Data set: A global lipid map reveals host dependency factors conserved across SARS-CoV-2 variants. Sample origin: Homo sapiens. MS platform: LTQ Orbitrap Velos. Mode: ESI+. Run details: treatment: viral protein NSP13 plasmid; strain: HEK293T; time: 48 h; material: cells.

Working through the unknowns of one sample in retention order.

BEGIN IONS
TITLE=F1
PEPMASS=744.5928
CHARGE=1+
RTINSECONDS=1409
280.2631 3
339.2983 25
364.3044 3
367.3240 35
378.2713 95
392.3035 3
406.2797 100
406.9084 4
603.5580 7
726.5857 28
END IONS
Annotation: Ion formula probably C42H83NO7P+.

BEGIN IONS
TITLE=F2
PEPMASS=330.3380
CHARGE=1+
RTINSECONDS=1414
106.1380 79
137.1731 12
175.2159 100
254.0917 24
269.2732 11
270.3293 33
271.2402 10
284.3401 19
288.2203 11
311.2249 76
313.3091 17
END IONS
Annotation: Ion C20H44NO2+, likely [M+NH4]+ of C20H40O2; structure open. Much of the strong signal is not assigned to this ion.

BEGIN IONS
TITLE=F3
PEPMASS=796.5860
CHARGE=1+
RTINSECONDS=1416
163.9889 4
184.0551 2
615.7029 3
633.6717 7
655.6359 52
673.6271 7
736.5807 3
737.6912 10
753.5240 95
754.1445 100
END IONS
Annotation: Ion formula probably C43H84NNaO8P+. A better scan would help confirm this. Much of the strong signal is not assigned to this ion.

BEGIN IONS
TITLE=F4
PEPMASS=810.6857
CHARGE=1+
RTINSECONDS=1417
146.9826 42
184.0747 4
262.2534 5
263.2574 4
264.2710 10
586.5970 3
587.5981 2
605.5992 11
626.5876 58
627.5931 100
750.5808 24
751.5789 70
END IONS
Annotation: Ion formula probably C48H92NO8+.
Assigned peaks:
- 262.2534 C18H32N+
- 627.5931 C39H79O5+ (loss of C9H13NO3)

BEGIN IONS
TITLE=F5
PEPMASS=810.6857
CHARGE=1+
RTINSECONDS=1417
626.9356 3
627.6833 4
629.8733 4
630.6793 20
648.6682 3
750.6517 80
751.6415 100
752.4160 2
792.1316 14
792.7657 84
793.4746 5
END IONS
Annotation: Ion formula probably C48H92NO8+. A better scan would help confirm this. Much of the strong signal is not assigned to this ion.

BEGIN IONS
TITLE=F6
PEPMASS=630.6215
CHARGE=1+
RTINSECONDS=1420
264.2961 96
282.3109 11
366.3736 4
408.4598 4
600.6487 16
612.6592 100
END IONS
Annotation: Ion formula C42H80NO2+; adduct and structure open. A better scan would help confirm this. Much of the strong signal is not assigned to this ion.

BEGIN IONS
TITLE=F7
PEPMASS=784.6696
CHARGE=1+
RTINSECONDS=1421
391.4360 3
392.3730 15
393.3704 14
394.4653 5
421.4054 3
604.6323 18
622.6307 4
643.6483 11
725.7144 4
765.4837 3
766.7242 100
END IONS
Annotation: Ion formula probably C46H90NO8+. A better scan would help confirm this. Much of the strong signal is not assigned to this ion.

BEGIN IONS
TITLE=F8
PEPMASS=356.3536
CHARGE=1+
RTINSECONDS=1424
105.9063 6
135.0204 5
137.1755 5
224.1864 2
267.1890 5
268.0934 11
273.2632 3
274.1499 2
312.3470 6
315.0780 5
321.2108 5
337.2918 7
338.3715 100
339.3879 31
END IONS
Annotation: Ion formula probably C22H46NO2+. Much of the strong signal is not assigned to this ion.

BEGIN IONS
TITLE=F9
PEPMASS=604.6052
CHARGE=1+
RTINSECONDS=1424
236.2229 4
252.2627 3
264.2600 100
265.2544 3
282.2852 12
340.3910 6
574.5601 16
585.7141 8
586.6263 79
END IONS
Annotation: Ion formula C40H78NO2+; adduct and structure open. A better scan would help confirm this. Much of the strong signal is not assigned to this ion.

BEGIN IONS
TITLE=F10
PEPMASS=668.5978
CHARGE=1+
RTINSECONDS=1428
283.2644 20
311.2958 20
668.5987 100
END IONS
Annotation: Probably Cer 42:3;O2, C42H79NO3, as [M+Na]+. Another ion of the same compound would help confirm this.
Assigned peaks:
- 283.2644 C18H35O2+
- 311.2958 C20H39O2+
- 668.5987 precursor

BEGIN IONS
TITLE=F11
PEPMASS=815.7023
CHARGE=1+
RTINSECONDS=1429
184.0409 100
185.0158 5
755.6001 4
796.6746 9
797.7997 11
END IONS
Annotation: Ion formula probably C47H96N2O6P+.

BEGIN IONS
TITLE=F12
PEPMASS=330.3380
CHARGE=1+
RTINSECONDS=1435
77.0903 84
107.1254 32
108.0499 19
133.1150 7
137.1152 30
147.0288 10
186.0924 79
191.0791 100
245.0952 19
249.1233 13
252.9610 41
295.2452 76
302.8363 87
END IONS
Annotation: Ion formula C20H44NO2+; adduct and structure open. Much of the strong signal is not assigned to this ion.

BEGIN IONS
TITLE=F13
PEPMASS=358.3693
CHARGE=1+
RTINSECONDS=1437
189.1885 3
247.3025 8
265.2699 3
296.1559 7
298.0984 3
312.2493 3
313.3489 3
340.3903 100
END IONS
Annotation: Ion formula C22H48NO2+; adduct and structure open.

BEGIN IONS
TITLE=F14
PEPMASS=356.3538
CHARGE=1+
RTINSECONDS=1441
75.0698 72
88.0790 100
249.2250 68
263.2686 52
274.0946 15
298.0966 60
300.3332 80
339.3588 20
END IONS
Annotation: Ion formula probably C22H46NO2+. Much of the strong signal is not assigned to this ion.

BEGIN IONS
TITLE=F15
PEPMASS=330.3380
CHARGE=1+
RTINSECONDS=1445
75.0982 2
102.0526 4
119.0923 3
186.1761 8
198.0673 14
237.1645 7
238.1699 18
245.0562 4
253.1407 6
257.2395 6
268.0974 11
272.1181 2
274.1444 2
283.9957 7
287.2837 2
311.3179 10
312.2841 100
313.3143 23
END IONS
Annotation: Ion formula probably C20H44NO2+. Much of the strong signal is not assigned to this ion.

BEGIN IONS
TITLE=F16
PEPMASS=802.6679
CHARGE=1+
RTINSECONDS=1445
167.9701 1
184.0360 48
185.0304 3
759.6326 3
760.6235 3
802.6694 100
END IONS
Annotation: Ion formula C46H93NO7P+; adduct and structure open. A better scan would help confirm this.

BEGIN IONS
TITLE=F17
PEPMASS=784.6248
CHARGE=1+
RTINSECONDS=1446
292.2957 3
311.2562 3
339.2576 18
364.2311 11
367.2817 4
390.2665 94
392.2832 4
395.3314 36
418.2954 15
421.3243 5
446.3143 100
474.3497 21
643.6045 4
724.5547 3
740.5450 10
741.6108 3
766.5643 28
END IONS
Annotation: Ion formula probably C45H87NO7P+.
Assigned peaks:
- 339.2576 C23H33NO+•
- 390.2665 C23H36NO4+
- 643.6045 C43H79O3+ (loss of C2H8NO4P)

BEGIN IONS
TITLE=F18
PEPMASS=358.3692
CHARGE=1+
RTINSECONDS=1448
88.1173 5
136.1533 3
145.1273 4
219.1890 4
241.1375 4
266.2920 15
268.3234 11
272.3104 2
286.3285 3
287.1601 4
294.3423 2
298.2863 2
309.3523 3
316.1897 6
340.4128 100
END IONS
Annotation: Ion formula probably C22H48NO2+.

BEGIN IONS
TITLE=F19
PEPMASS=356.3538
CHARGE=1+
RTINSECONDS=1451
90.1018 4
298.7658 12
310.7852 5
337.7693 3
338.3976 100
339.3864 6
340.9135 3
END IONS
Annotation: Ion formula C22H46NO2+; adduct and structure open. Much of the strong signal is not assigned to this ion.

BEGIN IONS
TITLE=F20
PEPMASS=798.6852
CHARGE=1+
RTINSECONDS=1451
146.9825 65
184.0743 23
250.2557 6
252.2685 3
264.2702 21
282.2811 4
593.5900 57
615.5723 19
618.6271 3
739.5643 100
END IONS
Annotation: Ion formula probably C47H92NO8+. A better scan would help confirm this.

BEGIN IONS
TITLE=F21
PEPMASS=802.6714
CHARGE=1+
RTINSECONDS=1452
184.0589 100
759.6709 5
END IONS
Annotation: Ion formula probably C46H93NO7P+. A better scan would help confirm this.

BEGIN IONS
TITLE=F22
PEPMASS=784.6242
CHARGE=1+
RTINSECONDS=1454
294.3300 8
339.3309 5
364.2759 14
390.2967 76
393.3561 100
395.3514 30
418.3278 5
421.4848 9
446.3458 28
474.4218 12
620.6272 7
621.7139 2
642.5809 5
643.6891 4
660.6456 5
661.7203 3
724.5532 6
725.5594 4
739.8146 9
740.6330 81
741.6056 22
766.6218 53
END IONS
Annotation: Ion formula probably C45H87NO7P+.
